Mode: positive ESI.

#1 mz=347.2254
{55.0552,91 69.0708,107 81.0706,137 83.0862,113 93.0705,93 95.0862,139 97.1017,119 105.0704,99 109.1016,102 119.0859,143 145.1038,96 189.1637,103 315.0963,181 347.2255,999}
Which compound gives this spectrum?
By mass alone: 119.0859 C9H11+, 109.1016 C8H13+, 105.0704 C8H9+, 97.1017 C7H13+, 95.0862 C7H11+, 93.0705 C7H9+, 83.0862 C6H11+, 81.0706 C6H9+. No confident formula. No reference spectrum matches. RT 6.1 min.

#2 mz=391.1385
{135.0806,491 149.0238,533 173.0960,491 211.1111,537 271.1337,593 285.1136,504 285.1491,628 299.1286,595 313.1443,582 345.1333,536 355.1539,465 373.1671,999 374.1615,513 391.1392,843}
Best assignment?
Best ion formula, uncertain: C20H23O8+. RT 6.1 min.
Peak formulas, by exact mass: 135.0806 = C9H11O+; 149.0238 = C8H5O3+; 173.0960 = C12H13O+; 271.1337 = C17H19O3+; 285.1136 = C17H17O4+; 285.1491 = C18H21O3+; 299.1286 = C18H19O4+; 313.1443 = C19H21O4+; 345.1333 = C19H21O6+; 391.1392 = C20H23O8+ precursor

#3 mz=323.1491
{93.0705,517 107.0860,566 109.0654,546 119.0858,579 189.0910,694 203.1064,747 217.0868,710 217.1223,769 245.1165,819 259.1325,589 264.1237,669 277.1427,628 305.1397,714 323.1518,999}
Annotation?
Ion C17H23O6+, likely [M+H]+ of C17H22O6; structure open. RT 6.2 min.
Peak formulas, by exact mass: 93.0705 = C7H9+; 107.0860 = C8H11+; 109.0654 = C7H9O+; 119.0858 = C9H11+; 189.0910 = C12H13O2+; 203.1064 = C13H15O2+; 217.0868 = C13H13O3+; 217.1223 = C14H17O2+; 305.1397 = C17H21O5+; 323.1518 = C17H23O6+ precursor

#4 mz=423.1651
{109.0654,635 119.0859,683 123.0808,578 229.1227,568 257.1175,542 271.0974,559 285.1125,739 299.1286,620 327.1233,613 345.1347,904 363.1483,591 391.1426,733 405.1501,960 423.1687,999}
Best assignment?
Ion C21H27O9+, likely [M+H]+ of C21H26O9; structure open. RT 6.2 min.
Chance of each structure for C21H26O9 [M+H]+: COC1C(=O)OC2OC34C(=O)OC5CC(C(C)(C)C)C21C53CC1OC(=O)C(C)C14O, p=0.16; COC(C)=C1CC2(OC1=O)C1OC1C1(O)C3C(=O)OC(C(OC)C21C)C31OC1(C)C (in silico), p=0.05; something else, p=0.79
Peak formulas, by exact mass: 109.0654 = C7H9O+; 119.0859 = C9H11+; 229.1227 = C15H17O2+; 257.1175 = C16H17O3+; 271.0974 = C16H15O4+; 285.1125 = C17H17O4+; 299.1286 = C18H19O4+; 327.1233 = C19H19O5+; 345.1347 = C19H21O6+; 423.1687 = C21H27O9+ precursor

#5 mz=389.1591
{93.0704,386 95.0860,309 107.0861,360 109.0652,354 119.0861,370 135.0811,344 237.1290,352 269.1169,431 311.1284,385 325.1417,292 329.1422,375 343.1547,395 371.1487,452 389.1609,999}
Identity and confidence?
Best ion formula, uncertain: C21H25O7+. RT 6.2 min.
Peak formulas, by exact mass: 93.0704 = C7H9+; 95.0860 = C7H11+; 107.0861 = C8H11+; 109.0652 = C7H9O+; 119.0861 = C9H11+; 135.0811 = C9H11O+; 237.1290 = C17H17O+; 311.1284 = C19H19O4+; 343.1547 = C20H23O5+; 389.1609 = C21H25O7+ precursor

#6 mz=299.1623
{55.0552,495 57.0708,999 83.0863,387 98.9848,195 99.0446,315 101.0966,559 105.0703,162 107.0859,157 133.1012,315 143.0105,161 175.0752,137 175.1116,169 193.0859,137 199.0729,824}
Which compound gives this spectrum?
By mass alone: 107.0859 C8H11+, 105.0703 C8H9+, 101.0966 C6H13O+, 99.0446 C5H7O2+, 83.0863 C6H11+. No confident formula. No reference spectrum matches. RT 6.2 min.

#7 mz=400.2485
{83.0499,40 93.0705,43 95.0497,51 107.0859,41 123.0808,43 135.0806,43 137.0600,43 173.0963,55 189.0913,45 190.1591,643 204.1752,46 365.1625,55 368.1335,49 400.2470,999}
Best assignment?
Tentative formulas, best first: C24H34NO4+ 0.82. If right, neutral C24H33NO4, [M+H]+. Under C24H34NO4+: main product ions: 204.1752 C14H22N+, 190.1591 C13H20N+, 189.0913 C12H13O2+, 173.0963 C12H13O+, 137.0600 C8H9O2+, 135.0806 C9H11O+, 107.0859 C8H11+, 95.0497 C6H7O+, 93.0705 C7H9+, 83.0499 C5H7O+. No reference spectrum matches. RT 6.2 min.

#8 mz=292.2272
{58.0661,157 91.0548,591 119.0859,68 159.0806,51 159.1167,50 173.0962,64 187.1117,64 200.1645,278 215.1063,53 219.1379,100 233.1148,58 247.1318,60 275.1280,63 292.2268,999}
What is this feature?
Ion C18H30NO2+, likely [M]+ of C18H30NO2; structure open. RT 6.3 min.
Chance of each structure for C18H30NO2 [M]+: C[N+](C)(CCCCCCCCC(=O)O)Cc1ccccc1 (in silico), p=0.17; something else, p=0.83
Peak formulas, by exact mass: 58.0661 = C3H8N+; 91.0548 = C7H7+; 119.0859 = C9H11+; 159.0806 = C11H11O+; 159.1167 = C12H15+; 200.1645 = C11H22NO2+; 219.1379 = C14H19O2+; 292.2268 = C18H30NO2+ precursor

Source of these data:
Listed for the study as a whole: Synechococcus, environmental samples
Instrument: Q Exactive
Run details: material: marine DOM; method: Neg mode, MS1
Dataset: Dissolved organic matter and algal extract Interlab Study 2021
Tags: Marine water, Phytoplankton
